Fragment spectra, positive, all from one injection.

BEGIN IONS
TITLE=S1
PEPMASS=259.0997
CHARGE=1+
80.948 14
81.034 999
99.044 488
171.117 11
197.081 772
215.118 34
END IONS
Tentative formulas, best first: C12H19O4S+ (86% of fragment height). Top candidate: [M+H]+ of C12H18O4S. Assuming C12H19O4S+: fragment formulas: 197.081 C10H13O4+, 99.044 C5H7O2+, 81.034 C5H5O+. Elutes at 166 s.

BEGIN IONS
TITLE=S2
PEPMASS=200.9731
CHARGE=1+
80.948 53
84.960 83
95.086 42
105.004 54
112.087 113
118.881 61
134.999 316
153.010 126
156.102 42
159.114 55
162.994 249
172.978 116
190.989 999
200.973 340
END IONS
Reads as calcium adduct ion (CaC8H3NO3+). Elutes at 56 s.

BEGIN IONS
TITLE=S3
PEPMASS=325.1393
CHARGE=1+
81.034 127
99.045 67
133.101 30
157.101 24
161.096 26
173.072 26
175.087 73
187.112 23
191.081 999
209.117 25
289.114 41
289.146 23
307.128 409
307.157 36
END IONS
[M+H]+ of C15H20N2O6, probably Quinoxalinedione + 2Methyl +, Cc1cc2[nH]c(=O)c(=O)n(CC(O)C(O)C(O)CO)c2cc1C. Likely class: Diazanaphthalenes. Elutes at 222 s.
Possible structures for C15H20N2O6 [M+H]+ (probability): Quinoxalinedione + 2Methyl +, Cc1cc2[nH]c(=O)c(=O)n(CC(O)C(O)C(O)CO)c2cc1C (0.81) | none of these (0.19)
Assigned peaks: 81.034 C5H5O+ | 99.045 C5H7O2+ | 175.087 C10H11N2O+ | 191.081 C10H11N2O2+ from *n1c(=O)c(=O)[nH]c2cc(C)c(C)cc21

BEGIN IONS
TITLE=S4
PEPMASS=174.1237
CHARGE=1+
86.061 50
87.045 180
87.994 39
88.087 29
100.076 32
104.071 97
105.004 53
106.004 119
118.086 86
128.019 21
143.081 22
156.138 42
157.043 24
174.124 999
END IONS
Tentative composition C7H16N3O2+. Likely class: Carboxylic acids and derivatives. Elutes at 55 s.
Assigned peaks: 86.061 C4H8NO+ loss of C3H8N2O | 87.045 C4H7O2+ loss of C3H9N3 | 88.087 C3H10N3+ loss of C4H6O2 | 100.076 C5H10NO+ loss of C2H6N2O | 104.071 C4H10NO2+ loss of C3H6N2 | 118.086 C5H12NO2+ loss of C2H4N2 | 143.081 C6H11N2O2+ loss of CH5N | 174.124 C7H16N3O2+ precursor

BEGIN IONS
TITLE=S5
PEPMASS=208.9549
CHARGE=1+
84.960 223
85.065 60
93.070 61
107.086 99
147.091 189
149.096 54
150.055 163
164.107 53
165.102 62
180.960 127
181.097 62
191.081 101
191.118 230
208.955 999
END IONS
Precursor loses CO to 180.960. Elutes at 56 s.

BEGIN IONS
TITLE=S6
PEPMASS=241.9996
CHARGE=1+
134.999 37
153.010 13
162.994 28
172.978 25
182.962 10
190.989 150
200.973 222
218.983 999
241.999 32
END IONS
Reads as inorganic or metal-containing ion. Elutes at 55 s.

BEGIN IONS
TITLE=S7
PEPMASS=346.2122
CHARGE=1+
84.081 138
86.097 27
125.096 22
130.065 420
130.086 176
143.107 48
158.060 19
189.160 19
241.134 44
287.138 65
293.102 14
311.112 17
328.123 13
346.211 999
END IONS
Tentative formulas, best first: C19H28N3O3+ (76% of fragment height). Top candidate: [M+H]+ of C19H27N3O3. Assuming C19H28N3O3+: assigned ions: 241.134 C15H17N2O+, 189.160 C9H21N2O2+, 158.060 C10H8NO+, 143.107 C8H15O2+, 130.086 C6H12NO2+, 130.065 C9H8N+, 125.096 C8H13O+, 86.097 C5H12N+, 84.081 C5H10N+. Elutes at 203 s.

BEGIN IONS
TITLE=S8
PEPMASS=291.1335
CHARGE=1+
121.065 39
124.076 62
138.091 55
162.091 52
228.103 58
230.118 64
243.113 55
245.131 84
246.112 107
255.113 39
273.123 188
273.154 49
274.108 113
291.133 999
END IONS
Ion formula C15H19N2O4+; adduct and structure open. Elutes at 196 s.
Assigned peaks: 121.065 C8H9O+ | 124.076 C7H10NO+ | 138.091 C8H12NO+ | 162.091 C10H12NO+ | 228.103 C14H14NO2+ loss of CH5NO2 | 230.118 C14H16NO2+ loss of CH3NO2 | 243.113 C14H15N2O2+ loss of CH4O2 | 246.112 C14H16NO3+ loss of CH3NO | 255.113 C15H15N2O2+ loss of 2 H2O | 274.108 C15H16NO4+ loss of NH3 | 291.133 C15H19N2O4+ precursor

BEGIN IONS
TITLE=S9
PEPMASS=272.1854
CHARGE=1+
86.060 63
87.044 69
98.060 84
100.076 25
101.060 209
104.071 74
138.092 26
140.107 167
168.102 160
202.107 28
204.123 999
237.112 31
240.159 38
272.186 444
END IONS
Tentative composition C14H26NO4+. Elutes at 204 s.
Assigned peaks: 86.060 C4H8NO+ | 87.044 C4H7O2+ | 98.060 C5H8NO+ | 101.060 C5H9O2+ | 104.071 C4H10NO2+ | 140.107 C8H14NO+ | 168.102 C9H14NO2+ | 204.123 C9H18NO4+ loss of C5H8 | 272.186 C14H26NO4+ precursor

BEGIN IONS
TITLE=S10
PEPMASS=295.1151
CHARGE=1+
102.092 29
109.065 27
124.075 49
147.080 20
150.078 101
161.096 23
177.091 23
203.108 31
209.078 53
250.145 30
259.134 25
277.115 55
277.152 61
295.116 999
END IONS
By mass alone: 150.078 C6H8N5+, 109.065 C7H9O+, 102.092 C5H12NO+. Elutes at 207 s.

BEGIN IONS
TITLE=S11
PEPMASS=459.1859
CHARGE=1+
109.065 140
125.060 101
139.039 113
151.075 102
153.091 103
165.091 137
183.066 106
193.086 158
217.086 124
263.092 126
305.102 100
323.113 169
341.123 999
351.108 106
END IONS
Tentative composition C21H31O11+. Elutes at 212 s.
Assigned peaks: 109.065 C7H9O+ | 125.060 C7H9O2+ | 139.039 C7H7O3+ | 151.075 C9H11O2+ | 153.091 C9H13O2+ | 165.091 C10H13O2+ | 183.066 C9H11O4+ | 193.086 C11H13O3+ | 217.086 C13H13O3+ | 263.092 C14H15O5+ | 323.113 C16H19O7+ | 341.123 C16H21O8+

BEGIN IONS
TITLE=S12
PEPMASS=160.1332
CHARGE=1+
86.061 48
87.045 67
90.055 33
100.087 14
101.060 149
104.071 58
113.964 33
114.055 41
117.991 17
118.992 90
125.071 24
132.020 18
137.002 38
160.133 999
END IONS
Tentative composition C8H18NO2+. Elutes at 48 s.
Assigned peaks: 86.061 C4H8NO+ loss of C4H10O | 87.045 C4H7O2+ loss of C4H11N | 90.055 C3H8NO2+ loss of C5H10 | 101.060 C5H9O2+ loss of C3H9N | 104.071 C4H10NO2+ loss of C4H8 | 160.133 C8H18NO2+ precursor

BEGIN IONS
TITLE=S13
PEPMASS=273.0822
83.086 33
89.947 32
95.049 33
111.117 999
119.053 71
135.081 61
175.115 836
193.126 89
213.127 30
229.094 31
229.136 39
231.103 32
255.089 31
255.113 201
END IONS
Tentative formulas, best first: C9H21O5S2+ (55% of fragment height). Elutes at 201 s.

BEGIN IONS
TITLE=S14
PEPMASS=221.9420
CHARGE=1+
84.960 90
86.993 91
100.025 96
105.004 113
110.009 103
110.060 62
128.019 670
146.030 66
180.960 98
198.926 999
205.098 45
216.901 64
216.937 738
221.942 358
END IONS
Reads as metal adduct ion. Elutes at 48 s.

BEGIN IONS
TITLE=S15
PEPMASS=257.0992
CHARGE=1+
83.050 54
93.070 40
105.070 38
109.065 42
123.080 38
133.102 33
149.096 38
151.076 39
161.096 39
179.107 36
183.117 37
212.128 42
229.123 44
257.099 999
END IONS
Tentative composition C10H18NaO6+. This ion alone may not settle the call. Elutes at 196 s.
Assigned peaks: 83.050 C5H7O+ | 93.070 C7H9+ | 105.070 C8H9+ | 109.065 C7H9O+ | 123.080 C8H11O+ | 151.076 C9H11O2+ | 257.099 C10H18NaO6+ precursor

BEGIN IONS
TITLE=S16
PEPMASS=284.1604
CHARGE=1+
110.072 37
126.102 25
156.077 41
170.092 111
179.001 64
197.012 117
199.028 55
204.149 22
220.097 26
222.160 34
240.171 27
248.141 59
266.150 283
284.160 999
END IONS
Tentative composition C13H22N3O4+. This scan alone may not settle the call. Elutes at 211 s.
Assigned peaks: 110.072 C5H8N3+ | 126.102 C6H12N3+ | 156.077 C6H10N3O2+ | 170.092 C7H12N3O2+ | 220.097 C12H14NO3+ loss of CH8N2O | 222.160 C12H20N3O+ loss of CH2O3 | 240.171 C12H22N3O2+ loss of CO2 | 266.150 C13H20N3O3+ loss of H2O | 284.160 C13H22N3O4+ precursor

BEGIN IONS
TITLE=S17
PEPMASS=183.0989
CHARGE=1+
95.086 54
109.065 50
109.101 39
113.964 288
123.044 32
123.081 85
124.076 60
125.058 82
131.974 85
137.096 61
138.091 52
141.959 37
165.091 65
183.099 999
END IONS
Ion formula C6H11N6O+; adduct and structure open. Elutes at 143 s.

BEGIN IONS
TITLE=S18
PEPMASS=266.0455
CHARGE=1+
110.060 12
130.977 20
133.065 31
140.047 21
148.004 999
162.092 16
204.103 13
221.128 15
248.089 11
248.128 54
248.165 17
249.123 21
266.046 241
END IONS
Tentative composition C10H13NNaO4S+. Elutes at 160 s.

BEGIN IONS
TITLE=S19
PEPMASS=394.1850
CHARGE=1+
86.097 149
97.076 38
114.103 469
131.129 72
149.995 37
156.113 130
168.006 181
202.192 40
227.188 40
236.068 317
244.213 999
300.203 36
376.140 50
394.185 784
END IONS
By mass alone: 131.129 C5H15N4+, 114.103 C5H12N3+, 86.097 C5H12N+. Elutes at 190 s.

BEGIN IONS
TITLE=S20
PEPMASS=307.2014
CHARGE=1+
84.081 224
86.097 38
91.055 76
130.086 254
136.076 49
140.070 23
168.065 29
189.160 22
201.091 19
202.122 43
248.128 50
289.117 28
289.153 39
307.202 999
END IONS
Likely formula C17H27N2O3 ([M]+, ion C17H27N2O3+). Elutes at 176 s.
Possible structures for C17H27N2O3 [M]+ (probability): C[N+](C)(C)CCCCC(NC(=O)Cc1ccccc1)C(=O)O (in silico) (0.19) | none of these (0.81)
Assigned peaks: 84.081 C5H10N+ | 86.097 C5H12N+ | 91.055 C7H7+ | 130.086 C6H12NO2+ | 136.076 C8H10NO+ | 140.070 C7H10NO2+ | 168.065 C8H10NO3+ | 189.160 C9H21N2O2+ | 202.122 C13H16NO+ | 248.128 C14H18NO3+ loss of C3H9N | 307.202 C17H27N2O3+ precursor

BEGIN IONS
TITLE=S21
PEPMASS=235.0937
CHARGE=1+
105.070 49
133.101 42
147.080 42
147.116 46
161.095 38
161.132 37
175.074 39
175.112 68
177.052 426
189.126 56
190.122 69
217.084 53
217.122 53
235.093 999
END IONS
Precursor loses H2O to 217.084. By mass alone: 105.070 C8H9+. Elutes at 232 s.

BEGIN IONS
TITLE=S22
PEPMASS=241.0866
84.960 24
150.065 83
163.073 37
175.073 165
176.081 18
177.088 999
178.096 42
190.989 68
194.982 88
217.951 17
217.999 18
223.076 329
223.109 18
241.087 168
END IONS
Precursor loses H2O to 223.076. Elutes at 54 s.

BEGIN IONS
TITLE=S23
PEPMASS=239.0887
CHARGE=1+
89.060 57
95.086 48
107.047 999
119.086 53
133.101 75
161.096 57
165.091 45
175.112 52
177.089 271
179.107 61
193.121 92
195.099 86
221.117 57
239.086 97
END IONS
Likely formula C10H16O5 ([M+Na]+, ion C10H16NaO5+). Elutes at 207 s.
Assigned peaks: 89.060 C4H9O2+ | 95.086 C7H11+ | 107.047 C5H8NaO+ | 119.086 C9H11+ | 165.091 C10H13O2+ loss of H3NaO3 | 177.089 C9H14NaO2+ loss of CH2O3 | 195.099 C9H16NaO3+ loss of CO2

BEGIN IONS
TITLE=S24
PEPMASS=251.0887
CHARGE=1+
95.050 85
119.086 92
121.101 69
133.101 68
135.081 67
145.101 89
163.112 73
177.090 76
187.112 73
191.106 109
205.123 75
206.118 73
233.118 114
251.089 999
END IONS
Likely formula C11H16O5 ([M+Na]+, ion C11H16NaO5+). Elutes at 248 s.
Assigned peaks: 95.050 C6H7O+ | 119.086 C9H11+ | 135.081 C9H11O+ | 177.090 C11H13O2+ loss of H3NaO3 | 251.089 C11H16NaO5+ precursor

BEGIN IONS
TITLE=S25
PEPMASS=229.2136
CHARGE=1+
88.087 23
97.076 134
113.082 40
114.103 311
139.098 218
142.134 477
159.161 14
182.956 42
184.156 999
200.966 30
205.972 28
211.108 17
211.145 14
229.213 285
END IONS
Precursor loses C2H7N to 184.156. By mass alone: 142.134 C7H16N3+, 114.103 C5H12N3+. Elutes at 50 s.

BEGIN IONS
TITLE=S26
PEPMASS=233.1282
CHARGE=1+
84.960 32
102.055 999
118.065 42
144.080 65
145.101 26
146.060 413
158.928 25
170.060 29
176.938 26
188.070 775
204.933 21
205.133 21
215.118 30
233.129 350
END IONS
[M+H]+ of C13H16N2O2, probably 2-(dimethylamino)-3-(1H-indol-3-yl)propanoic acid, CN(C)C(Cc1c[nH]c2ccccc12)C(=O)O. Likely class: Indoles and derivatives. Elutes at 179 s.
Possible structures for C13H16N2O2 [M+H]+ (probability): 2-(dimethylamino)-3-(1H-indol-3-yl)propanoic acid, CN(C)C(Cc1c[nH]c2ccccc12)C(=O)O (0.77) | none of these (0.23)
Assigned peaks: 102.055 C4H8NO2+ from *C(C(=O)O)N(C)C | 118.065 C8H8N+ from *c1c[nH]c2ccccc12 | 144.080 C10H10N+ loss of C3H7NO2 | 146.060 C9H8NO+ loss of C4H9NO | 188.070 C11H10NO2+ loss of C2H7N | 233.129 C13H17N2O2+ precursor

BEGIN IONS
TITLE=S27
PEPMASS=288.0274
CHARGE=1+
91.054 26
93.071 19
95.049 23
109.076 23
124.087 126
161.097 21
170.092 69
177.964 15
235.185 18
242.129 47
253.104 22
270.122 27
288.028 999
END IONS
By mass alone: 109.076 C6H9N2+, 95.049 C6H7O+, 91.054 C7H7+. Elutes at 160 s.

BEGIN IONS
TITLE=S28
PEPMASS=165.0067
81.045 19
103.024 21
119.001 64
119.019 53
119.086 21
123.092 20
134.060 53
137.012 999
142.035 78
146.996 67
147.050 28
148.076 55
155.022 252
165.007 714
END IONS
Reads as calcium adduct ion (CaC3H9O5+). Elutes at 49 s.

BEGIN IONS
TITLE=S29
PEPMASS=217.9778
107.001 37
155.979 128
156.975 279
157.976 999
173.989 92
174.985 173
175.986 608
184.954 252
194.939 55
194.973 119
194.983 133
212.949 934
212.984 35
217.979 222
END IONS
Reads as inorganic or metal-containing ion. Elutes at 42 s.

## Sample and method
Source given for the study: environmental samples
Acquired on: Q Exactive
Preparation in this study: Seawater solid-phase extraction on PPL cartridges, analysed by untargeted LC-MS/MS on a Q Exactive.
Extract: PPL solid-phase extraction
Material: coastal sea water DOM
Study: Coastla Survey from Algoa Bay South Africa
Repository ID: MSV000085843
